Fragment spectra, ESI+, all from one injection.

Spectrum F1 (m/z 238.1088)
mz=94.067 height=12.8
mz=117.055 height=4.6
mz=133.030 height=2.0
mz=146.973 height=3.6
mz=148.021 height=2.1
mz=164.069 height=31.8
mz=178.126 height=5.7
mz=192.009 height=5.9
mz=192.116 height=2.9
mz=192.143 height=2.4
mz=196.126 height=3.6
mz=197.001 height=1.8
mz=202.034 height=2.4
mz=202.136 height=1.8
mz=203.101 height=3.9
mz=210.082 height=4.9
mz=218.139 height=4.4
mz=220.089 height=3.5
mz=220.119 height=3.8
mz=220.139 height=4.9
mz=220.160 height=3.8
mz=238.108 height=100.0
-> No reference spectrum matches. No formula scored well. Low-mass fragments fit 117.055 C5H9O3+, 94.067 C6H8N+. Eluted at 15.4 min.

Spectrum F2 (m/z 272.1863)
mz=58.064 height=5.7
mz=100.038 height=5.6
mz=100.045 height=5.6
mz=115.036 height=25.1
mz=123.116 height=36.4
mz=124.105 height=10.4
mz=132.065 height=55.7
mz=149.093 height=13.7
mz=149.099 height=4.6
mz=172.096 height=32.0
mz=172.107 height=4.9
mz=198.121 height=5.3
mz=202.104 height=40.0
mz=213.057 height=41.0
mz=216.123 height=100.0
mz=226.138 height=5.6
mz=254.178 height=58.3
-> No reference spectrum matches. No formula scored well. Losses from the precursor: C4H8 to 216.123. Low-mass fragments fit 132.065 C5H10NO3+. Eluted at 15.4 min.

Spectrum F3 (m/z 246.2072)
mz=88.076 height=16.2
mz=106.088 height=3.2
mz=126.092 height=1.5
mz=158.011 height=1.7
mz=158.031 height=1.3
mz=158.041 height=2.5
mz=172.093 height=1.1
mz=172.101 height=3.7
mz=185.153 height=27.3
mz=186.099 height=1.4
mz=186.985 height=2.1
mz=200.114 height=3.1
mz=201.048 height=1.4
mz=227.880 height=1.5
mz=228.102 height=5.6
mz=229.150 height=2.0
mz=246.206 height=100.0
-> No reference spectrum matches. Ranked ion formulas (unconfirmed): C13H28NO3+, score 0.32. Low-mass fragments fit 106.088 C4H12NO2+, 88.076 C4H10NO+. Eluted at 15.4 min.

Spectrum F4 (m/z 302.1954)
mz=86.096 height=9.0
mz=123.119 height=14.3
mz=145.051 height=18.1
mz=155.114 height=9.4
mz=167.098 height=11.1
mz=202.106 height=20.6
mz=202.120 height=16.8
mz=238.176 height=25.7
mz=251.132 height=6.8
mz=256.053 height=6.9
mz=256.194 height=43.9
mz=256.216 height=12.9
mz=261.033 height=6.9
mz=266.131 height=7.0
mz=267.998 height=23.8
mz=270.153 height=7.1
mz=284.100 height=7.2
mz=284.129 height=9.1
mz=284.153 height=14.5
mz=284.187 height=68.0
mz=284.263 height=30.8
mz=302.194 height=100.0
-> Ion formula probably C15H28NO5+. Eluted at 15.4 min.

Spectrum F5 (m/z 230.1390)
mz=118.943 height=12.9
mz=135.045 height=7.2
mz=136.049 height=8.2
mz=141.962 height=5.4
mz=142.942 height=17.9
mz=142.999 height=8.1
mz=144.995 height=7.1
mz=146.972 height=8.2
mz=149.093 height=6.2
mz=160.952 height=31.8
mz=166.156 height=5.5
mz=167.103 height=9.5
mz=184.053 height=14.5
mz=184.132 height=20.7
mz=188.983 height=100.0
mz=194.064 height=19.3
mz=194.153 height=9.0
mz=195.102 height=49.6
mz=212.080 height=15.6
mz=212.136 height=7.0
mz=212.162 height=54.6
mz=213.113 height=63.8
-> Ion formula probably C11H20NO4+. Much of the strong signal is not assigned to this ion. Eluted at 15.5 min.

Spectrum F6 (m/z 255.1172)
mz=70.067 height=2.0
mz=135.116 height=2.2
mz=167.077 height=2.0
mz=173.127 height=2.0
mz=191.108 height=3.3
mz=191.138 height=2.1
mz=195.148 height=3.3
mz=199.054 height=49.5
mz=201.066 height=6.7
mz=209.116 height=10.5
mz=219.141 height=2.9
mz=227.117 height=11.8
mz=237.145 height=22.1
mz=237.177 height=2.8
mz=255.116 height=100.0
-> Composition C12H19N2O2S+; not identified further. A better scan would help confirm this. Eluted at 15.5 min.

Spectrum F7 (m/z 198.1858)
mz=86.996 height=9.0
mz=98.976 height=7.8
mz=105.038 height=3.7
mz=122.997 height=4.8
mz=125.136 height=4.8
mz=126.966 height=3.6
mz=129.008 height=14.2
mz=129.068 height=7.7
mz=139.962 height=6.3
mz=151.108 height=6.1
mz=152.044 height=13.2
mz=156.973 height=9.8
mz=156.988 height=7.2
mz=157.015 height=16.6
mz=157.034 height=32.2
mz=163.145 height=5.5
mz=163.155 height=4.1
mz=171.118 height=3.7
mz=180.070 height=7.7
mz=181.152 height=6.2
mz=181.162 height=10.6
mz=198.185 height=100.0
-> Ion formula probably C12H24NO+. Eluted at 15.6 min.

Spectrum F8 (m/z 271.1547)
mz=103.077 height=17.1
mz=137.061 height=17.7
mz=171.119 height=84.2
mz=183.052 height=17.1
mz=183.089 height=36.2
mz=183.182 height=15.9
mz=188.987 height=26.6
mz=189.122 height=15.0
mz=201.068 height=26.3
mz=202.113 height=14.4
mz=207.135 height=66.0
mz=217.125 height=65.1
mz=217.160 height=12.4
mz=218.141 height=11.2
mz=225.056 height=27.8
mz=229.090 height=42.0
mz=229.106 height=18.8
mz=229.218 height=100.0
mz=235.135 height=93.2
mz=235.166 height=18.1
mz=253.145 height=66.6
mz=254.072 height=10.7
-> Ion formula probably C14H23O5+. Eluted at 15.6 min.

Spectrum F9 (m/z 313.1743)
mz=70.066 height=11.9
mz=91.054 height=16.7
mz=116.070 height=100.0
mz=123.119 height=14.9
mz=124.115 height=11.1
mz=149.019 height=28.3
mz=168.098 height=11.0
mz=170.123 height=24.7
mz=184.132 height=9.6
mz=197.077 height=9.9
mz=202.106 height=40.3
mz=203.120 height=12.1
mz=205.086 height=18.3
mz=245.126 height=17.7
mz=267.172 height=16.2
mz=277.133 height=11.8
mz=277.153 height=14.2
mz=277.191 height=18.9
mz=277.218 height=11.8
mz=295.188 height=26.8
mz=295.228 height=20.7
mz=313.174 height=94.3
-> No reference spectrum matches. Ranked ion formulas (unconfirmed): C15H25N2O5+, score 0.23. Losses from the precursor: 2 H2O to 277.153. Low-mass fragments fit 116.070 C5H10NO2+, 91.054 C7H7+, 70.066 C4H8N+. Possible markers: 91.054 (benzyl or tropylium). Eluted at 15.6 min.

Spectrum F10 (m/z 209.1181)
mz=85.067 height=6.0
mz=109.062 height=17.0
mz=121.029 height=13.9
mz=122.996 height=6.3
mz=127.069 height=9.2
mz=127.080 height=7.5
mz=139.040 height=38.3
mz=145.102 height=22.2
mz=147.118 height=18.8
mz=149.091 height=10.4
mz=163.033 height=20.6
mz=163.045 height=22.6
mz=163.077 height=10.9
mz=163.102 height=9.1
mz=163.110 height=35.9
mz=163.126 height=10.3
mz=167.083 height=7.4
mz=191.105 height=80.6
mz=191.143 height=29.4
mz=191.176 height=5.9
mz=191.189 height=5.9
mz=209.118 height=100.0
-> Ion C12H17O3+, likely [M+H]+ of C12H16O3; structure open. Eluted at 15.6 min.

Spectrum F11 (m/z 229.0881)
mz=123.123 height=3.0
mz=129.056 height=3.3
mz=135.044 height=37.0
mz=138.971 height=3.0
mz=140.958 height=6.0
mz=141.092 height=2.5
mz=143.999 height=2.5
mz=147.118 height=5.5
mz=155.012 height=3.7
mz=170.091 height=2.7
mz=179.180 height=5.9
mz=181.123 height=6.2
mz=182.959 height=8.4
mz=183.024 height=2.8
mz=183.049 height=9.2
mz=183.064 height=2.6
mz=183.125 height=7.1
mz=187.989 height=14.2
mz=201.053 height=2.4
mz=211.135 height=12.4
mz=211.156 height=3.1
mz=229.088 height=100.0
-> Ion formula probably C14H13O3+. A better scan would help confirm this. Eluted at 15.6 min.

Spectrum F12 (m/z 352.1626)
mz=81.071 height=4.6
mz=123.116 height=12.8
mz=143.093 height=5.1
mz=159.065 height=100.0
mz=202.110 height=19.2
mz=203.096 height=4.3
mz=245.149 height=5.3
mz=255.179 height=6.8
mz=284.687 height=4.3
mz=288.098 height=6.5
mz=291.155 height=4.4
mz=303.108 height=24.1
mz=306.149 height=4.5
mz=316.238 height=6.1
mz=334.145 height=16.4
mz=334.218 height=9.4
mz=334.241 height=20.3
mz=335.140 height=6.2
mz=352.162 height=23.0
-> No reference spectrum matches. Ranked ion formulas (unconfirmed): C13H27N3O6P+, score 0.35. Eluted at 15.6 min.

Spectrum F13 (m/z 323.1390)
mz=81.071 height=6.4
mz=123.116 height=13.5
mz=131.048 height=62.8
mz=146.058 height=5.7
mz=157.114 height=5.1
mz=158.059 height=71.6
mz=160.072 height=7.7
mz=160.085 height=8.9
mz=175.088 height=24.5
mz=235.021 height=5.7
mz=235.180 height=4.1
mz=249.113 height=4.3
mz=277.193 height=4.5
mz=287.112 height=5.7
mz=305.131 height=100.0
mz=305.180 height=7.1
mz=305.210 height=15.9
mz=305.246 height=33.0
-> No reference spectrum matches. Ranked ion formulas (unconfirmed): C11H23N4O5S+, score 0.14. Losses from the precursor: H2O to 305.131. Low-mass fragments fit 81.071 C6H9+. Eluted at 15.6 min.

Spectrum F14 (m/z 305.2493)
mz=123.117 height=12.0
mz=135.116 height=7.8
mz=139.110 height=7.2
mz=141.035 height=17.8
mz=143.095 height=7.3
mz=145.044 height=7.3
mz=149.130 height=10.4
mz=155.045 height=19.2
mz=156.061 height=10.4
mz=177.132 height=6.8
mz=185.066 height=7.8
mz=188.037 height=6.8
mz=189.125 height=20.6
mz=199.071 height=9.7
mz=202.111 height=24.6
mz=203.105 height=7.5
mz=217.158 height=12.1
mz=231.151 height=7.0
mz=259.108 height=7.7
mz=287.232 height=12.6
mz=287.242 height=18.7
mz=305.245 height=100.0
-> Ion formula probably C20H33O2+. Eluted at 15.6 min.

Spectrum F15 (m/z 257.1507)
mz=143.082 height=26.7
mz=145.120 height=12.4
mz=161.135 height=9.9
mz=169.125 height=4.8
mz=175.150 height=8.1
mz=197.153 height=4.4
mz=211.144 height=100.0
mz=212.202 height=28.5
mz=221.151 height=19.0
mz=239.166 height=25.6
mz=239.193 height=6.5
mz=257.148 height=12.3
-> Ion formula probably C12H21N2O4+. Eluted at 15.6 min.
Candidates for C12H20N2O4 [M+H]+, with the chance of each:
2-amino-3-(4-hexyl-3-oxo-1,2-oxazol-5-yl)propanoic acid, CCCCCCc1c(CC(N)C(=O)O)o[nH]c1=O 0.13
something else 0.87
Annotated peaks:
143.082 = C6H11N2O2+
211.144 = C11H19N2O2+
257.148 = C12H21N2O4+ precursor

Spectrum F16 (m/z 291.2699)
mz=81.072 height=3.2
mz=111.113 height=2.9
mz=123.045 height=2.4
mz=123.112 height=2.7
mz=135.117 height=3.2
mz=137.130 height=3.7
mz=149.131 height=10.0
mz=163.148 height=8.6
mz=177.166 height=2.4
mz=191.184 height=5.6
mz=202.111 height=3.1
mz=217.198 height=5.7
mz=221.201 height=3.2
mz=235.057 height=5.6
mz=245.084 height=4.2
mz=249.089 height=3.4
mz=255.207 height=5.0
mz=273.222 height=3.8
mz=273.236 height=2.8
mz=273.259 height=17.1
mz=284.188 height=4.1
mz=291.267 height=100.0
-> Composition C20H35O+; not identified further. Eluted at 15.7 min.

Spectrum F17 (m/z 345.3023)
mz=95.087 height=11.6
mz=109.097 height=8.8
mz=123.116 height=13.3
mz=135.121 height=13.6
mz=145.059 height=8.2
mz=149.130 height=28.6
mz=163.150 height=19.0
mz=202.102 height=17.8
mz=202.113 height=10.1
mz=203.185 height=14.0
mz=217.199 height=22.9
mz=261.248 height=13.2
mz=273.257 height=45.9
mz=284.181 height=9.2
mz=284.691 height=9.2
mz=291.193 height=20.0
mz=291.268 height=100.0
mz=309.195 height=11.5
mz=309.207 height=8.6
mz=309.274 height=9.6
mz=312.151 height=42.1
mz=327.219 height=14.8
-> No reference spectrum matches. No formula scored well. Eluted at 15.7 min.

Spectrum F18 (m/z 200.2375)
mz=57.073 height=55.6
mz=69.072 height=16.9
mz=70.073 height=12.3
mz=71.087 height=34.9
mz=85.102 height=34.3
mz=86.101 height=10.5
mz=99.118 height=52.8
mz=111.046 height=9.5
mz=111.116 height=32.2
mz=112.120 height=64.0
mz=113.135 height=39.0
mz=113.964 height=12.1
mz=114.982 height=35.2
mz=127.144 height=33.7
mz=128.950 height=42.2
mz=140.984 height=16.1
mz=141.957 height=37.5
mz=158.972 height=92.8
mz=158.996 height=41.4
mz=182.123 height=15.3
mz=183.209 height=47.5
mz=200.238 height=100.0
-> Ion formula probably C13H30N+. A better scan would help confirm this. Much of the strong signal is not assigned to this ion. Eluted at 15.7 min.

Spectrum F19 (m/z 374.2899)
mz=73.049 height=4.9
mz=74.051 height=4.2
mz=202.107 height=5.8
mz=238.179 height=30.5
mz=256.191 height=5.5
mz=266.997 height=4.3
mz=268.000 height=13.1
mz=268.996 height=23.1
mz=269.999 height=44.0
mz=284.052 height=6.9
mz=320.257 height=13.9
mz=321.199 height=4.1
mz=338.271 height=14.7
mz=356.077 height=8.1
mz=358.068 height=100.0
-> Ion formula probably C20H40NO5+. This ion alone may not settle the call. Much of the strong signal is not assigned to this ion. Eluted at 15.7 min.

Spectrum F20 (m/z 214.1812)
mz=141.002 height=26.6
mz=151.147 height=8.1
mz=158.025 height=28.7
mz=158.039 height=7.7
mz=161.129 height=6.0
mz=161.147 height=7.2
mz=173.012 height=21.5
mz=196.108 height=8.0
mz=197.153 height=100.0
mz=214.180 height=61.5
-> Ion formula probably C12H24NO2+. The call may need more than this one scan. Eluted at 15.7 min.
Annotated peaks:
197.153 = C12H21O2+
214.180 = C12H24NO2+ precursor

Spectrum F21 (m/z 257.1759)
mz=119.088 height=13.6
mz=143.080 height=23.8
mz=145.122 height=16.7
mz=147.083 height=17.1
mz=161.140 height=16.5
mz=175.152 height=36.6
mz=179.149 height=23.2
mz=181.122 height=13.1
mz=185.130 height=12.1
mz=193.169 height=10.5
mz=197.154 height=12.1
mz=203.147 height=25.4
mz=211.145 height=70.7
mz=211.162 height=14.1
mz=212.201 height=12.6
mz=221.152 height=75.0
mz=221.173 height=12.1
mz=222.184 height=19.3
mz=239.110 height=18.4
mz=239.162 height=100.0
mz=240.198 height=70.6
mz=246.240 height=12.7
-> Ion formula probably C14H25O4+. Eluted at 15.7 min.

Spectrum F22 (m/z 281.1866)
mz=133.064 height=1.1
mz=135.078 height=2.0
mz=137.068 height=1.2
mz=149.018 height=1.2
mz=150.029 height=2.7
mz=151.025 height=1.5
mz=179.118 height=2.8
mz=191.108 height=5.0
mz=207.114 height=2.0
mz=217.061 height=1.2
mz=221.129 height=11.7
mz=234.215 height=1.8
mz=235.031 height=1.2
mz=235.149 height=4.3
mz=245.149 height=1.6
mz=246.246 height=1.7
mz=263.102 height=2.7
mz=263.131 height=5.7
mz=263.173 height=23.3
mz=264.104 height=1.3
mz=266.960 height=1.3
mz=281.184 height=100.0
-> Ion C15H25N2O3+, likely [M+H]+ of C15H24N2O3; structure open. Eluted at 15.7 min.

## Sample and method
Organism or sample type: Aspergillus sydowii
MS platform: TripleTOF 5600
Time: 4 days
Treatment: 1 M NaCl (optimal)
Strain: EXF-12860
Method: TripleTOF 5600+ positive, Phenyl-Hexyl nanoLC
Material: culture supernatant
Project: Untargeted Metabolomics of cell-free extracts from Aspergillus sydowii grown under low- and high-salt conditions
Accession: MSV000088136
